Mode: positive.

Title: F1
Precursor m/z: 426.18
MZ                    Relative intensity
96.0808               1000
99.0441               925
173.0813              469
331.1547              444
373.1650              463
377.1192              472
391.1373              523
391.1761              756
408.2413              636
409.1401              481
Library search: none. No formula scored well. By mass alone: 99.0441 C5H7O2+, 96.0808 C6H10N+. It comes off at 366 s.

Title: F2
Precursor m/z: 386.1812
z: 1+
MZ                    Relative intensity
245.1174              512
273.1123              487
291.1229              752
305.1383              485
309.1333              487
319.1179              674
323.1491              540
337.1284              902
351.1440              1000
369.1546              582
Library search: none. No formula scored well. It comes off at 367 s.

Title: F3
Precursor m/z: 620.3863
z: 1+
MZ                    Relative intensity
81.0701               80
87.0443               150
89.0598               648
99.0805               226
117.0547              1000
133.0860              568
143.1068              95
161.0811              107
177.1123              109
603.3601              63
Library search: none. No formula scored well. By mass alone: 133.0860 C6H13O3+, 117.0547 C5H9O3+, 99.0805 C6H11O+, 89.0598 C4H9O2+, 87.0443 C4H7O2+. Commonly read as 133.0860 (polyethylene glycol unit), 89.0598 (polyethylene glycol unit), though other structures fit. It comes off at 369 s.

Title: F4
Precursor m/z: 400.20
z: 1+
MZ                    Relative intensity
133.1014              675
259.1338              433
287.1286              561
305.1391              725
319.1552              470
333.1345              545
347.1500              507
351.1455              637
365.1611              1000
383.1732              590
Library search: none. No formula scored well. By mass alone: 133.1014 C10H13+. It comes off at 370 s.

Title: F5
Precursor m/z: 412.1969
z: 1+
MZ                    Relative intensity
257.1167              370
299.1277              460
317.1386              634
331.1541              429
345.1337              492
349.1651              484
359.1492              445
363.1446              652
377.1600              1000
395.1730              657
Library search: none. No formula scored well. It comes off at 371 s.

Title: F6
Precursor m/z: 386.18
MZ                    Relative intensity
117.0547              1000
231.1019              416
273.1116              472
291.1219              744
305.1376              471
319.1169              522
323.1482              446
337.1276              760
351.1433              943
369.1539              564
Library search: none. No formula scored well. By mass alone: 117.0547 C5H9O3+. It comes off at 373 s.

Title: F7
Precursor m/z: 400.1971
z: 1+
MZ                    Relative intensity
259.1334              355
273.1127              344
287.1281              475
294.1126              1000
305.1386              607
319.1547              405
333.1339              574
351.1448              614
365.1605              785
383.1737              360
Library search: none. No formula scored well. It comes off at 375 s.

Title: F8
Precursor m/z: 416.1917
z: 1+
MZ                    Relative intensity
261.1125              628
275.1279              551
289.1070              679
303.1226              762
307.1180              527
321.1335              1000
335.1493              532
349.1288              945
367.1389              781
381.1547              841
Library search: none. No formula scored well. It comes off at 376 s.

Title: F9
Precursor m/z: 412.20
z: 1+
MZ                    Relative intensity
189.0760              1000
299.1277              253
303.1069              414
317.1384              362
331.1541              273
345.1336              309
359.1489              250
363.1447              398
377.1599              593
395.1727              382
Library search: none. No formula scored well. It comes off at 377 s.

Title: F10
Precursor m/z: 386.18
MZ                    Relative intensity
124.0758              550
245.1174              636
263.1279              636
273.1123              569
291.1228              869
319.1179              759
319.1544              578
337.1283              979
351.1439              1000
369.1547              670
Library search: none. No formula scored well. By mass alone: 124.0758 C7H10NO+. It comes off at 379 s.

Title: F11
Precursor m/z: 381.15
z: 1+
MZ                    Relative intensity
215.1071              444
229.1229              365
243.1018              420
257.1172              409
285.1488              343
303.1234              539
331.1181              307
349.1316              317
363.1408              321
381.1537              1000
Likely calcium adduct ion: CaC14H31NO6S+. It comes off at 380 s.

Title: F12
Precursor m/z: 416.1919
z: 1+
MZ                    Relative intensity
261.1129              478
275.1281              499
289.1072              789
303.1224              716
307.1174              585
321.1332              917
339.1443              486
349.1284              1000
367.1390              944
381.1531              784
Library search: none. No formula scored well. It comes off at 382 s.

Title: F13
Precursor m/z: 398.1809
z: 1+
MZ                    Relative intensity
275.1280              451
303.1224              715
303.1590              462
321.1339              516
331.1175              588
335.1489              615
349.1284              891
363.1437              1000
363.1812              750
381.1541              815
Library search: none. No formula scored well. It comes off at 383 s.

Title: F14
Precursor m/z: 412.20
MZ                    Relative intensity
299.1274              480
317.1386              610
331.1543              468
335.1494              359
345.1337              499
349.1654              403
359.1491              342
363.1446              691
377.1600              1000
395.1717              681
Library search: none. No formula scored well. It comes off at 384 s.

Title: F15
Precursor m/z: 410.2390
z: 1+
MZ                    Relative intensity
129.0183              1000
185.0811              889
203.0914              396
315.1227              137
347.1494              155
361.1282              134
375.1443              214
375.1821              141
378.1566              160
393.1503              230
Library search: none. No formula scored well. It comes off at 384 s.

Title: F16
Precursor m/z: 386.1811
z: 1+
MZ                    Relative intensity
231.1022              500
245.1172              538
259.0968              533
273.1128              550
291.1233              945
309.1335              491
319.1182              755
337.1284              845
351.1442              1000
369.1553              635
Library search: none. No formula scored well. It comes off at 385 s.

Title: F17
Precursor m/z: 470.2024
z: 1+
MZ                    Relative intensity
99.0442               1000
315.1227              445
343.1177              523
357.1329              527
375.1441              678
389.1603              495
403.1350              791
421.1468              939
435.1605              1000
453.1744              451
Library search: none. No formula scored well. By mass alone: 99.0442 C5H7O2+. It comes off at 386 s.

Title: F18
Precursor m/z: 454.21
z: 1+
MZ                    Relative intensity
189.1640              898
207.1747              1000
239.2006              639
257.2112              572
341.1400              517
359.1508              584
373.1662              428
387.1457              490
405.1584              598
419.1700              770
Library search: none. No formula scored well. It comes off at 386 s.

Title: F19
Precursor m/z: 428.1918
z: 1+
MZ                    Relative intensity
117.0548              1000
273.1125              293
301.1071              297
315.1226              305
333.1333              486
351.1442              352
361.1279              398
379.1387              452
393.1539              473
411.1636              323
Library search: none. No formula scored well. By mass alone: 117.0548 C5H9O3+. It comes off at 389 s.

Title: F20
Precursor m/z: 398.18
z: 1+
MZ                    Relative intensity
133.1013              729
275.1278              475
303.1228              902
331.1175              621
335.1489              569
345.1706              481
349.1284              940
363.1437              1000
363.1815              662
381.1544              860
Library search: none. No formula scored well. By mass alone: 133.1013 C10H13+. It comes off at 389 s.

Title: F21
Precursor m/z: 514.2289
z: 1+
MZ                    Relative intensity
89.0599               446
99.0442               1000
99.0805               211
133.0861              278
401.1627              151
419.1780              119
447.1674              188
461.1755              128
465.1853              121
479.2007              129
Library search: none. No formula scored well. By mass alone: 133.0861 C6H13O3+, 99.0805 C6H11O+, 99.0442 C5H7O2+, 89.0599 C4H9O2+. Commonly read as 133.0861 (polyethylene glycol unit), 89.0599 (polyethylene glycol unit), though other structures fit. It comes off at 390 s.

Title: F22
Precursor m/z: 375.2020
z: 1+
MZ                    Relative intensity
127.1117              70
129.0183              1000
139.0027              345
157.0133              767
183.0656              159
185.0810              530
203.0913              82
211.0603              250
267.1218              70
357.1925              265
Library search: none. No formula scored well. By mass alone: 127.1117 C8H15O+. It comes off at 390 s.

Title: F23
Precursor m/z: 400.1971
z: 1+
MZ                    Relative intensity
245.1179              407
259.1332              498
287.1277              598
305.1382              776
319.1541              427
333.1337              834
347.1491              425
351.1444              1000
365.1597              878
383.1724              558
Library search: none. No formula scored well. It comes off at 395 s.

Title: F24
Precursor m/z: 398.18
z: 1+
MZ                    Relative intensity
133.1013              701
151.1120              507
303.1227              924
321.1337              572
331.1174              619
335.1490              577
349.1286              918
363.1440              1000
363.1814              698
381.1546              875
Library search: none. No formula scored well. By mass alone: 151.1120 C10H15O+, 133.1013 C10H13+. It comes off at 396 s.

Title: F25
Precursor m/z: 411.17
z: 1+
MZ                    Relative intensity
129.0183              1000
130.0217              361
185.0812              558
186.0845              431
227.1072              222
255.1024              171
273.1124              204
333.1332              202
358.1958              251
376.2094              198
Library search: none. No formula scored well. It comes off at 398 s.

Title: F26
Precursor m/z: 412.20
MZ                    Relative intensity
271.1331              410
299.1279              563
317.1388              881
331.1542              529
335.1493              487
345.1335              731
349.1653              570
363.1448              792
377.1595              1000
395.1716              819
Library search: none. No formula scored well. It comes off at 400 s.

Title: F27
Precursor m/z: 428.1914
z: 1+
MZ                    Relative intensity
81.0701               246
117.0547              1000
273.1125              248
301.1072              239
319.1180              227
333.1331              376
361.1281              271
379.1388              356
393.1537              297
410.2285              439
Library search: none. No formula scored well. By mass alone: 117.0547 C5H9O3+, 81.0701 C6H9+. It comes off at 401 s.

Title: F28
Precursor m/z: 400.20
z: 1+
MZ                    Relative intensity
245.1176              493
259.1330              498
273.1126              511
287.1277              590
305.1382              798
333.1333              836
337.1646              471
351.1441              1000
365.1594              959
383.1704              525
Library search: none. No formula scored well. It comes off at 401 s.

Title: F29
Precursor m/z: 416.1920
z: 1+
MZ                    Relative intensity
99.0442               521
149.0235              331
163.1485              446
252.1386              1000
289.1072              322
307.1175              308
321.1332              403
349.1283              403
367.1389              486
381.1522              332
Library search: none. No formula scored well. By mass alone: 163.1485 C12H19+, 99.0442 C5H7O2+. It comes off at 402 s.

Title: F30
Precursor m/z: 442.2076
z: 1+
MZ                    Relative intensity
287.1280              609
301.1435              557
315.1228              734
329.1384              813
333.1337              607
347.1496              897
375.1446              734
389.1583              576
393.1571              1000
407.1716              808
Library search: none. No formula scored well. It comes off at 402 s.

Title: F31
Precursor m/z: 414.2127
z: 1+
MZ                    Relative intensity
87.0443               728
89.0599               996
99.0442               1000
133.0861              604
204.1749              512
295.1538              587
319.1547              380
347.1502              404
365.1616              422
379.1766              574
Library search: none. No formula scored well. By mass alone: 133.0861 C6H13O3+, 99.0442 C5H7O2+, 89.0599 C4H9O2+, 87.0443 C4H7O2+. Commonly read as 133.0861 (polyethylene glycol unit), 89.0599 (polyethylene glycol unit), though other structures fit. It comes off at 403 s.

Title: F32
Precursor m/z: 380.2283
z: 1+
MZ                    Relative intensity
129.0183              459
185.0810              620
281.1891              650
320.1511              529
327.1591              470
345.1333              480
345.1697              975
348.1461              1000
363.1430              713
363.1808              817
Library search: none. No formula scored well. It comes off at 403 s.

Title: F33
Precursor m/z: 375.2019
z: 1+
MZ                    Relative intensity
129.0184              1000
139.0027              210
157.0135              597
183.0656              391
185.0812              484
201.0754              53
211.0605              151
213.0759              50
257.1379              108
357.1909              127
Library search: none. No formula scored well. By mass alone: 157.0135 C6H5O5+. It comes off at 405 s.

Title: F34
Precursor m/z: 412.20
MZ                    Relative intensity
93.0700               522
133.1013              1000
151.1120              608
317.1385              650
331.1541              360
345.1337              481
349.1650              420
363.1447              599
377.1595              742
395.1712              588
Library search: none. No formula scored well. By mass alone: 151.1120 C10H15O+, 133.1013 C10H13+, 93.0700 C7H9+. It comes off at 406 s.

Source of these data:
Source given for the study: Coral reef
Run details: material: seawater exudate (dissolved organic matter); setting: coral reef, Mo'orea (mesocosm incubation)
Data set: IIN - Coral Reef Metabolites Moorea
Repository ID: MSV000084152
